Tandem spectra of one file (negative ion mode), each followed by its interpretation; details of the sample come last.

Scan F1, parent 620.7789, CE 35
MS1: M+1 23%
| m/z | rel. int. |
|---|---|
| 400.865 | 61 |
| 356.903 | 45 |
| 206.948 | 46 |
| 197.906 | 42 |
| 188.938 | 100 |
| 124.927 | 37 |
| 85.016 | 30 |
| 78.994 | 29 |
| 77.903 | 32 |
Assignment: Reads as inorganic or metal-containing ion. tR 1110 s.

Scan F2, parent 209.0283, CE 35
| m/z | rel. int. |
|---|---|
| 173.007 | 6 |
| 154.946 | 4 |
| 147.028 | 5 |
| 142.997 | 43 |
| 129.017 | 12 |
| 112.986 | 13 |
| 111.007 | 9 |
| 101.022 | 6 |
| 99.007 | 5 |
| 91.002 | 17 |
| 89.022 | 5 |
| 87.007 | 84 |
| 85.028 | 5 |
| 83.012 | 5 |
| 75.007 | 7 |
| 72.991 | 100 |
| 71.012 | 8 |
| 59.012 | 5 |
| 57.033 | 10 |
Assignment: Tentative composition C6H9O8-. This ion alone may not settle the call. Some main peaks are unassigned, so the spectrum may be mixed. The spectrum may be mixed. tR 413 s.

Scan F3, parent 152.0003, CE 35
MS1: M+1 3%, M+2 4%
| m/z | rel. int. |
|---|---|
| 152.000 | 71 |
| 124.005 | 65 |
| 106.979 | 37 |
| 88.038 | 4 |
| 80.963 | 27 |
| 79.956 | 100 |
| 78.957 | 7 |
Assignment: Losses from the precursor: CO to 124.005, CH3NO to 106.979. tR 572 s.

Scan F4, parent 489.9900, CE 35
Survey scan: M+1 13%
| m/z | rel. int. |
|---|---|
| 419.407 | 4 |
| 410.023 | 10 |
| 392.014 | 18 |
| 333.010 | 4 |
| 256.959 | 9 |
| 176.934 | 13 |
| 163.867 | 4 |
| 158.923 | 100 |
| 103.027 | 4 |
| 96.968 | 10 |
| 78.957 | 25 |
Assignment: [M-H]- of C10H16N5O12P3; best candidate, uncertain: Deoxyadenosine triphosphate, Nc1ncnc2c1ncn2C1CC(O)C(COP(=O)(O)OP(=O)(O)OP(=O)(O)O)O1. Some main peaks are unassigned, so the spectrum may be mixed. tR 537 s.

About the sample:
Organism: Mus musculus
Acquired on: Thermo Q Exactive Orbitrap
Preparation in this study: Tissue homogenized in 80% methanol by bead mill, serum extracted with methanol, dried and reconstituted in 50% acetonitrile; ZIC-pHILIC UHPLC on Q Exactive Orbitrap, polarity switching.
Genotype: wild type dam
Material: fetal brain
Treatment: 13C-glucose infusion of dam for 3 hours
Health: normal pregnancy (euglycemic)
Time: embryonic day 12
Dataset: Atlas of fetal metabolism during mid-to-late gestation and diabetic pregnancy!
